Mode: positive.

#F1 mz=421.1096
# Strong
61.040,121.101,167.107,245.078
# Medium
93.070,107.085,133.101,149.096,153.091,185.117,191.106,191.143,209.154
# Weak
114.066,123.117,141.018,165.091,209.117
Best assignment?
Likely formula C18H22O10 ([M+Na]+, ion C18H22NaO10+). A better scan would help confirm this. Eluted at 144 s.
Peaks:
m/z 93.070 C7H9+
m/z 107.085 C8H11+
m/z 121.101 C9H13+
m/z 123.117 C9H15+
m/z 133.101 C10H13+
m/z 141.018 C6H5O4+
m/z 149.096 C10H13O+
m/z 153.091 C9H13O2+
m/z 165.091 C10H13O2+
m/z 167.107 C10H15O2+
m/z 185.117 C10H17O3+
m/z 191.106 C12H15O2+
m/z 191.143 C13H19O+
m/z 209.117 C12H17O3+
m/z 245.078 C12H14NaO4+ (C6H8O6 lost)

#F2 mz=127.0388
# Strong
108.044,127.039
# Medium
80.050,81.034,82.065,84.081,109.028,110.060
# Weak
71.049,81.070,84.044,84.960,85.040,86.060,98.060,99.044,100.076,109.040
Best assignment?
Precursor loses H2O to 109.028, CO to 99.044, CH2O2 to 81.034. Small ions: 109.028 C6H5O2+, 99.044 C5H7O2+, 85.040 C3H5N2O+, 81.034 C5H5O+, 71.049 C4H7O+. Formula: undetermined. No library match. Eluted at 145 s.

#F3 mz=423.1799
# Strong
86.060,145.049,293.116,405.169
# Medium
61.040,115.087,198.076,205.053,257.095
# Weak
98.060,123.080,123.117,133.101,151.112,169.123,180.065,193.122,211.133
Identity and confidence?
Tentatively CC(C)(CO)C(O)C(=O)NCCC(=O)NCCSC(=O)CC(O)CCC(=O)O (C17H30N2O8S, [M+H]+). A better scan would help confirm this. Eluted at 145 s.
Peaks:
m/z 86.060 C4H8NO+
m/z 98.060 C5H8NO+
m/z 115.087 C5H11N2O+
m/z 123.080 C8H11O+
m/z 123.117 C9H15+
m/z 133.101 C10H13+
m/z 145.049 C6H9O4+
m/z 151.112 C10H15O+
m/z 169.123 C10H17O2+
m/z 180.065 C9H10NO3+
m/z 193.122 C12H17O2+
m/z 198.076 C9H12NO4+
m/z 205.053 C8H13O4S+
m/z 211.133 C12H19O3+
m/z 257.095 C11H17N2O3S+ (C6H14O5 lost)
m/z 293.116 C11H21N2O5S+ (C6H10O3 lost)
m/z 405.169 C17H29N2O7S+ (H2O lost)
Possible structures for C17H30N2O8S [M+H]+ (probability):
CC(C)(CO)C(O)C(=O)NCCC(=O)NCCSC(=O)CC(O)CCC(=O)O, p=54%
other, p=46%

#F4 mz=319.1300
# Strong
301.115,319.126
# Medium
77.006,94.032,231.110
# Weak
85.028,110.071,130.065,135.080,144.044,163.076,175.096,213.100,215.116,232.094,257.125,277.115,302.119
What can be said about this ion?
Small ions: 130.065 C9H8N+, 110.071 C5H8N3+, 85.028 C4H5O2+. Formula: undetermined. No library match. Eluted at 146 s.

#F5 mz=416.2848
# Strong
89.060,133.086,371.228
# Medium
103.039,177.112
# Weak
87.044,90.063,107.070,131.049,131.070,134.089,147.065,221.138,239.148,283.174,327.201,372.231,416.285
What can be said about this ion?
Likely formula C18H38O9 ([M+NH4]+, ion C18H42NO9+). Likely class: Organooxygen compounds. Eluted at 146 s.
Peaks:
m/z 87.044 C4H7O2+
m/z 89.060 C4H9O2+
m/z 103.039 C4H7O3+
m/z 133.086 C6H13O3+
m/z 177.112 C8H17O4+
m/z 371.228 C16H35O9+ (C2H7N lost)
m/z 416.285 C18H42NO9+ precursor
Possible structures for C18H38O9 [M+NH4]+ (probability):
3,6,9,12,15,18,21,24-octaoxahexacosan-1-ol, CCOCCOCCOCCOCCOCCOCCOCCOCCO, p=41%
other, p=59%

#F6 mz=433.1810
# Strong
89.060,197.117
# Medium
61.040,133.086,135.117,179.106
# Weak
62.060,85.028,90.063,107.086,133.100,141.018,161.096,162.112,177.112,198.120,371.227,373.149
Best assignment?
Formula candidates: C18H29N2O10+ 0.73. Assuming C18H29N2O10+: fragment formulas: 197.117 C11H17O3+, 179.106 C11H15O2+, 177.112 C8H17O4+, 162.112 C7H16NO3+, 161.096 C11H13O+, 141.018 C6H5O4+, 135.117 C10H15+, 133.086 C6H13O3+, 89.060 C4H9O2+, 85.028 C4H5O2+, 62.060 C2H8NO+. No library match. Eluted at 145 s.

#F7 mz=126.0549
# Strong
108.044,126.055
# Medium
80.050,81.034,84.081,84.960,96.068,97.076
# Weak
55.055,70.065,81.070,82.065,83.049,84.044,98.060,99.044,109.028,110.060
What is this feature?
Likely formula C6H7NO2 ([M+H]+, ion C6H8NO2+). Eluted at 144 s.
Peaks:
m/z 55.055 C4H7+ (C2HNO2 lost)
m/z 70.065 C4H8N+ (C2O2 lost)
m/z 80.050 C5H6N+ (CH2O2 lost)
m/z 81.034 C5H5O+ (CH3NO lost)
m/z 82.065 C5H8N+ (CO2 lost)
m/z 83.049 C5H7O+ (HNCO lost)
m/z 84.044 C4H6NO+ (C2H2O lost)
m/z 98.060 C5H8NO+ (CO lost)
m/z 99.044 C5H7O2+ (HCN lost)
m/z 108.044 C6H6NO+ (H2O lost)
m/z 109.028 C6H5O2+ (NH3 lost)
m/z 126.055 C6H8NO2+ precursor

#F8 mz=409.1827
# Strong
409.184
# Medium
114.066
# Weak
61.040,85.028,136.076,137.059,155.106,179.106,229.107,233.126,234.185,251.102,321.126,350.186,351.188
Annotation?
Small ions: 155.106 C9H15O2+, 136.076 C8H10NO+, 114.066 C4H8N3O+, 85.028 C4H5O2+. Formula: undetermined. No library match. Eluted at 145 s.

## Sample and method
Organism: Homo sapiens
Mass spectrometer: Q Exactive
Preparation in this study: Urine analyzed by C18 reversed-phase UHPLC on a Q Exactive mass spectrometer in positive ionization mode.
Method: C18 RP-UHPLC positive mode, Q Exactive
Clinical group: type 1 diabetes
Material: urine
Data set: SEED Grants - - Urine
Keywords: GNPS, Urine, SEED Grants, Metabolomics
